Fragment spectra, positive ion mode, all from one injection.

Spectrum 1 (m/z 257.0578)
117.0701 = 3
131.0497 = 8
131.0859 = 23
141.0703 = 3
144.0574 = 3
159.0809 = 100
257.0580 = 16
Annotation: Neutral losses: H3PO4 to 159.0809. Formula candidates: C11H14O5P+, score 0.63; C12H14ClO4+, score 0.29; C13H14KO3+, score 0.08. If right, neutral C11H13O5P, [M+H]+. If C11H14O5P+: peaks explained: 159.0809 C11H11O+, 131.0859 C10H11+, 131.0497 C9H7O+. RT 3.0 min.

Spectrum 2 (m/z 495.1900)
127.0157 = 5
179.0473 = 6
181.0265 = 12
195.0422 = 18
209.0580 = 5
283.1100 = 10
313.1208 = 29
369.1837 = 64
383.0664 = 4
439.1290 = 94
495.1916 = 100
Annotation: Neutral losses: C4H8 to 439.1290. Formula candidates: C21H37O9P2+, score 0.23. RT 4.3 min.

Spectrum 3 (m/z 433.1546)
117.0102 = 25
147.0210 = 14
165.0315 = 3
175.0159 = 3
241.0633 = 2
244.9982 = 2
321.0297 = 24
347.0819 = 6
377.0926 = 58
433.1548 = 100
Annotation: Best ion formula, uncertain: C19H31O7P2+. RT 4.4 min.
Candidates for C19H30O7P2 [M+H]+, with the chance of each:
- CC(C)(C)c1ccc(OP2(=O)OCC3(COP(=O)(O)C3)CO2)c(C(C)(C)C)c1 (in silico): 0.16
- not listed: 0.84
Peak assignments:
- 147.0210 C5H8O3P+
- 165.0315 C5H10O4P+
- 175.0159 C6H8O4P+
- 241.0633 C11H14O4P+
- 321.0297 C11H15O7P2+
- 347.0819 C14H21O6P2+ (C5H10O lost)
- 377.0926 C15H23O7P2+ (C4H8 lost)
- 433.1548 C19H31O7P2+ precursor

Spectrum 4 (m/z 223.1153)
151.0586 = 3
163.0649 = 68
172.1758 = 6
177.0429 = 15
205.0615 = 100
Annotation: Composition C13H19OS+; not identified further. A better scan would help confirm this. Some main peaks are unassigned, so the spectrum may be mixed. RT 3.9 min.

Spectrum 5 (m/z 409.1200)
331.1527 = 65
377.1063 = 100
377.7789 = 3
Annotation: Reads as metal adduct ion. A better scan would help confirm this. RT 4.2 min.

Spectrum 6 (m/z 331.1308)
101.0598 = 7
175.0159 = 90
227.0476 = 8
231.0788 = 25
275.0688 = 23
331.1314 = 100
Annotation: Best ion formula, uncertain: C15H24O6P+. RT 4.3 min.
Candidates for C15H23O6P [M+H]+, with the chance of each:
- CCCCOP(=O)(OCC1(CO)COC1)Oc1ccccc1 (in silico): 0.15
- not listed: 0.85
Peak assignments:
- 101.0598 C5H9O2+
- 175.0159 C6H8O4P+
- 227.0476 C10H12O4P+
- 231.0788 C10H16O4P+
- 275.0688 C11H16O6P+ (C4H8 lost)
- 331.1314 C15H24O6P+ precursor

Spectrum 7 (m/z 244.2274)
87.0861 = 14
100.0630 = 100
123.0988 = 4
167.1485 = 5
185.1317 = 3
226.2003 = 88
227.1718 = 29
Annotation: Best ion formula, uncertain: C14H30NO2+. A better scan would help confirm this. RT 4.1 min.

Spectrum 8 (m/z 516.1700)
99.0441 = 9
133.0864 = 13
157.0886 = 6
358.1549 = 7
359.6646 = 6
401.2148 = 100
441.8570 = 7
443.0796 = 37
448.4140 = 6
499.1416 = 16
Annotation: Low-mass fragments fit 133.0864 C6H13O3+. Formula candidates: C21H35NNaO8S2+, score 0.14. RT 3.2 min.

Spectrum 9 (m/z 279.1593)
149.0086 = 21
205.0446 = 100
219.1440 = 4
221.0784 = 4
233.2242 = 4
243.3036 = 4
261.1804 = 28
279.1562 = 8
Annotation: Composition C16H23O4+; not identified further. A better scan would help confirm this. Some main peaks are unassigned, so the spectrum may be mixed. RT 3.5 min.

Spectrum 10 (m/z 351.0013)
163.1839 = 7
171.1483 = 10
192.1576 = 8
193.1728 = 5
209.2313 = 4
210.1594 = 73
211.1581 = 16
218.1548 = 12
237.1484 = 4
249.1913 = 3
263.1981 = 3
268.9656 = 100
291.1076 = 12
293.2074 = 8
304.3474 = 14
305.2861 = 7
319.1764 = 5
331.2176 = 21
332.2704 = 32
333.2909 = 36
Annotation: Reads as salt cluster ion (C8H12O8Na5+). A better scan would help confirm this. RT 2.8 min.

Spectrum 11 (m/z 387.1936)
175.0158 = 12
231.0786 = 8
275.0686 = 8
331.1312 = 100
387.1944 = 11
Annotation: Neutral losses: C4H8 to 331.1312. Formula candidates: C19H32O6P+, score 0.55; C24H28NaO3+, score 0.09. If right, neutral C19H31O6P, [M+H]+. If C19H32O6P+: peaks explained: 331.1312 C15H24O6P+, 275.0686 C11H16O6P+, 231.0786 C10H16O4P+, 175.0158 C6H8O4P+. RT 3.9 min.

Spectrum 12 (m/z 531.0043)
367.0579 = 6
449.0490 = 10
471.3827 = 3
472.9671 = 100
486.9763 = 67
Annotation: Reads as inorganic or metal-containing ion. A better scan would help confirm this. RT 2.8 min.

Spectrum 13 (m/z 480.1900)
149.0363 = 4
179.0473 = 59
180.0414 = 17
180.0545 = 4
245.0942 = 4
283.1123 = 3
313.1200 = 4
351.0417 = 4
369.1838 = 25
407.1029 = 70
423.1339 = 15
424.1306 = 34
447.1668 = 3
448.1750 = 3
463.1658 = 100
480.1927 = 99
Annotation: Formula candidates: C29H26N3O4+, score 0.33; C27H27N3NaO4+, score 0.19. RT 4.3 min.

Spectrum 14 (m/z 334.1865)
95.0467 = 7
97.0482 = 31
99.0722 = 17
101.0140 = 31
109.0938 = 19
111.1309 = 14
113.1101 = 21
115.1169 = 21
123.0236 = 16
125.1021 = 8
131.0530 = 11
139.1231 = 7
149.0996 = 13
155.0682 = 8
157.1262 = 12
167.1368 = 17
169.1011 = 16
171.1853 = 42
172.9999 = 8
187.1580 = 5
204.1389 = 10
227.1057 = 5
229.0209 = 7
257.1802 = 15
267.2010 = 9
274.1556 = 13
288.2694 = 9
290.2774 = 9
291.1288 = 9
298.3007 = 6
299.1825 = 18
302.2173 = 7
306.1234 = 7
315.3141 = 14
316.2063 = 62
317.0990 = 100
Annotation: Composition C15H28NO7+; not identified further. A better scan would help confirm this. Some main peaks are unassigned, so the spectrum may be mixed. RT 3.4 min.

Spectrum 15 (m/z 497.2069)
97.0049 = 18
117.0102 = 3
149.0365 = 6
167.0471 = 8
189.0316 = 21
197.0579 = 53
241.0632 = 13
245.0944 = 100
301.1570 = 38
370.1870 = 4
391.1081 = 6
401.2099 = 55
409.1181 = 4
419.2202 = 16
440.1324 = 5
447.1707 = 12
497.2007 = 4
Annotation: Reads as calcium adduct ion (CaC18H39N3O8S+). RT 4.0 min.

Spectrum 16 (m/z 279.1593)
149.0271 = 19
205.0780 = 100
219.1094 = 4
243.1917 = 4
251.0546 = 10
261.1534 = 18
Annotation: Best ion formula, uncertain: C16H23O4+. Some main peaks are unassigned, so the spectrum may be mixed. RT 4.7 min.

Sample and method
Species: Homo sapiens
Acquired on: LTQ Velos ETD
Preparation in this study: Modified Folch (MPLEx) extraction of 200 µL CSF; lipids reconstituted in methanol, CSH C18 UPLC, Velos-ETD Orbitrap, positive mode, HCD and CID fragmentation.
Method: lipidomics LC-MS/MS positive mode
Clinical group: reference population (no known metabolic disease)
Material: cerebrospinal fluid
Data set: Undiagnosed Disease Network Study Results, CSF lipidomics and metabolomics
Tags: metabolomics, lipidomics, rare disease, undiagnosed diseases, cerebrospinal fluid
